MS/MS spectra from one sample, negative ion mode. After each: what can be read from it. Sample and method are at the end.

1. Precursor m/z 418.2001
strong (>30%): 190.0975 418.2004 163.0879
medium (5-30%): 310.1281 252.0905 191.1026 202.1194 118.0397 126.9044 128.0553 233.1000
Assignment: Likely formula C22H25N7O2 ([M-H]-, ion C22H24N7O2-). (p = 0.73). tR 5.4 min.
Annotated peaks: 418.2004 C22H24N7O2- (precursor) | 252.0905 C15H12N2O2-• | 190.0975 C8H10N6-• | 163.0879 C9H11N2O-

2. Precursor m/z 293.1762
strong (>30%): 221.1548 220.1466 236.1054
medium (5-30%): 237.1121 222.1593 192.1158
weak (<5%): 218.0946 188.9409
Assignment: Tentatively CC(C)(C)C1=CC(O)(CCC(=O)O)C=C(C(C)(C)C)C1=O or a related isomer (C17H26O4, [M-H]-). Likely class: Prenol lipids. (p = 0.51). tR 5.4 min.
Annotated peaks: 236.1054 C13H16O4-• | 221.1548 C14H21O2- loss of C3H4O2 | 220.1466 C14H20O2-•
Ranked candidates for C17H26O4 [M-H]-: CC(C)(C)C1=CC(O)(CCC(=O)O)C=C(C(C)(C)C)C1=O: 0.44 | 2-(3,5-ditert-butyl-4-hydroxyphenoxy)propanoic acid, CC(Oc1cc(C(C)(C)C)c(O)c(C(C)(C)C)c1)C(=O)O: 0.10 | other: 0.46

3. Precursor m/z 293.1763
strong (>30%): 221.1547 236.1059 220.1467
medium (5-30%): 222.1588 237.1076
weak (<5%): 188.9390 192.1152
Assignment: Tentatively CC(C)(C)C1=CC(O)(CCC(=O)O)C=C(C(C)(C)C)C1=O or a related isomer (C17H26O4, [M-H]-). (p = 0.51). tR 5.5 min.
Annotated peaks: 236.1059 C13H16O4-• | 221.1547 C14H21O2- loss of C3H4O2 | 220.1467 C14H20O2-•
Ranked candidates for C17H26O4 [M-H]-: CC(C)(C)C1=CC(O)(CCC(=O)O)C=C(C(C)(C)C)C1=O: 0.44 | 2-(3,5-ditert-butyl-4-hydroxyphenoxy)propanoic acid, CC(Oc1cc(C(C)(C)C)c(O)c(C(C)(C)C)c1)C(=O)O: 0.10 | other: 0.46

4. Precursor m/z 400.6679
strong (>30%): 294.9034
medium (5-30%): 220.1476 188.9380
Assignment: Likely inorganic or metal-containing ion. This scan alone may not settle the call. (p = 0.78). tR 5.7 min.

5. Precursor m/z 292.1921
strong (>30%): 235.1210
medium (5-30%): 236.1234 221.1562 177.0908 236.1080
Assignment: Ranked ion formulas (unconfirmed): C17H26NO3- 0.38. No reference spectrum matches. tR 6.3 min.

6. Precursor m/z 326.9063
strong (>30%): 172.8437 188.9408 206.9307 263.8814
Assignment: Likely inorganic or metal-containing ion. This scan alone may not settle the call. (p = 0.78). tR 6.3 min.

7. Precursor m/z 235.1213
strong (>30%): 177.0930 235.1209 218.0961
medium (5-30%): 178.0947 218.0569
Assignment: Best ion formula, uncertain: C11H15N4O2-. This scan alone may not settle the call. tR 6.3 min.

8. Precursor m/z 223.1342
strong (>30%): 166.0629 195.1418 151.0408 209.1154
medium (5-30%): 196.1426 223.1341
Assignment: Best ion formula, uncertain: C13H19O3-. This scan alone may not settle the call. (p = 0.87). tR 6.5 min.
Annotated peaks: 223.1341 C13H19O3- (precursor) | 166.0629 C9H10O3-• | 151.0408 C8H7O3- loss of C5H12

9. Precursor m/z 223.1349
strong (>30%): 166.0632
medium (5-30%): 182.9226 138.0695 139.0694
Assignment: Likely formula C13H20O3 ([M-H]-, ion C13H19O3-). This scan alone may not settle the call. (p = 0.91). tR 6.5 min.
Annotated peaks: 166.0632 C9H10O3-• | 138.0695 C8H10O2-•

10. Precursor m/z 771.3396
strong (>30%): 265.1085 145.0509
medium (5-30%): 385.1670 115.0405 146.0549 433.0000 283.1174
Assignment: No formula scored well. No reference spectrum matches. tR 6.6 min.

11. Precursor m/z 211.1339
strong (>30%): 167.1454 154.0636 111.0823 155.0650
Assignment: Likely formula C12H20O3 ([M-H]-, ion C12H19O3-). (p = 0.96). tR 6.8 min.
Annotated peaks: 154.0636 C8H10O3-• | 111.0823 C7H11O- loss of C5H8O2
Ranked candidates for C12H20O3 [M-H]-: 2-tert-butyl-5,5-dimethyl-4-oxohex-2-enoic acid, CC(C)(C)C(=O)C=C(C(=O)O)C(C)(C)C: 0.06 | 3,3-bis(2-methylpropyl)oxolane-2,5-dione, CC(C)CC1(CC(C)C)CC(=O)OC1=O: 0.06 | 3,5-ditert-butyl-5-hydroxyfuran-2-one, CC(C)(C)C1=CC(O)(C(C)(C)C)OC1=O: 0.06 | 3,4-ditert-butyloxolane-2,5-dione, CC(C)(C)C1C(=O)OC(=O)C1C(C)(C)C: 0.03 | other: 0.79

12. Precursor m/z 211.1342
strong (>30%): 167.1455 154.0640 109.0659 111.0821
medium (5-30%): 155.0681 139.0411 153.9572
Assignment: Likely formula C12H20O3 ([M-H]-, ion C12H19O3-). (p = 0.99). tR 6.8 min.
Annotated peaks: 154.0640 C8H10O3-• | 139.0411 C7H7O3- loss of C5H12 | 111.0821 C7H11O- loss of C5H8O2 | 109.0659 C7H9O- loss of C5H10O2
Ranked candidates for C12H20O3 [M-H]-: 2-tert-butyl-5,5-dimethyl-4-oxohex-2-enoic acid, CC(C)(C)C(=O)C=C(C(=O)O)C(C)(C)C: 0.06 | 3,3-bis(2-methylpropyl)oxolane-2,5-dione, CC(C)CC1(CC(C)C)CC(=O)OC1=O: 0.06 | 3,5-ditert-butyl-5-hydroxyfuran-2-one, CC(C)(C)C1=CC(O)(C(C)(C)C)OC1=O: 0.06 | 3,4-ditert-butyloxolane-2,5-dione, CC(C)(C)C1C(=O)OC(=O)C1C(C)(C)C: 0.03 | other: 0.79

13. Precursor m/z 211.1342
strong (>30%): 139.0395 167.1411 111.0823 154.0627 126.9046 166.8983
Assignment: Likely formula C12H20O3 ([M-H]-, ion C12H19O3-). This scan alone may not settle the call. (p = 0.74). tR 6.9 min.
Annotated peaks: 154.0627 C8H10O3-• | 139.0395 C7H7O3- loss of C5H12 | 111.0823 C7H11O- loss of C5H8O2

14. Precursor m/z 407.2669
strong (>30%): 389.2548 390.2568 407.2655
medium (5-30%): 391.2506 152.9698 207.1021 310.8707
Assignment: Best ion formula, uncertain: C20H39O8-. This scan alone may not settle the call. (p = 0.80). tR 8.5 min.
Annotated peaks: 407.2655 C20H39O8- (precursor) | 389.2548 C20H37O7- loss of H2O | 207.1021 C12H15O3-

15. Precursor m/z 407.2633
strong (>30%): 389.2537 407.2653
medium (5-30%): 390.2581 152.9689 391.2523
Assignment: Best ion formula, uncertain: C20H39O8-. This scan alone may not settle the call. (p = 0.78). tR 8.5 min.
Annotated peaks: 407.2653 C20H39O8- (precursor) | 389.2537 C20H37O7- loss of H2O

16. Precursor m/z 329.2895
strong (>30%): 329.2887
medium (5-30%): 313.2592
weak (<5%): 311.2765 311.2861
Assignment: Best ion formula, uncertain: C20H41OS-. This scan alone may not settle the call. tR 8.5 min.

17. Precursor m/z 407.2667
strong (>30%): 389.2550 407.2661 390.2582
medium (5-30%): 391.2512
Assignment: Best ion formula, uncertain: C20H39O8-. This scan alone may not settle the call. (p = 0.79). tR 8.6 min.
Annotated peaks: 407.2661 C20H39O8- (precursor) | 389.2550 C20H37O7- loss of H2O

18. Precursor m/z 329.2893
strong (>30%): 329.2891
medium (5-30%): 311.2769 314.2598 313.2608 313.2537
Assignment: Best ion formula, uncertain: C20H41OS-. This scan alone may not settle the call. tR 8.6 min.

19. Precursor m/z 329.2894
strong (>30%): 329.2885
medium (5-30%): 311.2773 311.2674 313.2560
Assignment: Best ion formula, uncertain: C20H41OS-. This scan alone may not settle the call. (p = 0.78). tR 8.6 min.
Annotated peaks: 329.2885 C20H41OS- (precursor) | 313.2560 C19H37OS- loss of CH4 | 311.2773 C20H39S- loss of H2O

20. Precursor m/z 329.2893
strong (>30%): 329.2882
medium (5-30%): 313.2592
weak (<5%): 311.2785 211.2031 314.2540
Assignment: Best ion formula, uncertain: C20H41OS-. This scan alone may not settle the call. tR 8.6 min.

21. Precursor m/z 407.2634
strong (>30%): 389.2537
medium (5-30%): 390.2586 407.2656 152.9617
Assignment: Best ion formula, uncertain: C20H39O8-. This scan alone may not settle the call. (p = 0.78). tR 8.7 min.
Annotated peaks: 407.2656 C20H39O8- (precursor) | 389.2537 C20H37O7- loss of H2O

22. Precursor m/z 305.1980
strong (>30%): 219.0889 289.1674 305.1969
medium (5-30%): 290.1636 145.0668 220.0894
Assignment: Best ion formula, uncertain: C15H29O6-. This scan alone may not settle the call. tR 8.7 min.

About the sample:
Organism: Asparagopsis taxiformis
Mass spectrometer: Bruker timsTOF
Study design: Seasonal survey of the red alga Asparagopsis taxiformis at Mediterranean sites, linking metabolite profiles to season and seawater temperature. Extracts of gametophytes were separated into crude and vacuum liquid chromatography fractions and profiled by LC-MS/MS.
This injection: material: gametophyte thalli; time: Winter; sampling year: 2021; fractiontype: D'
Project: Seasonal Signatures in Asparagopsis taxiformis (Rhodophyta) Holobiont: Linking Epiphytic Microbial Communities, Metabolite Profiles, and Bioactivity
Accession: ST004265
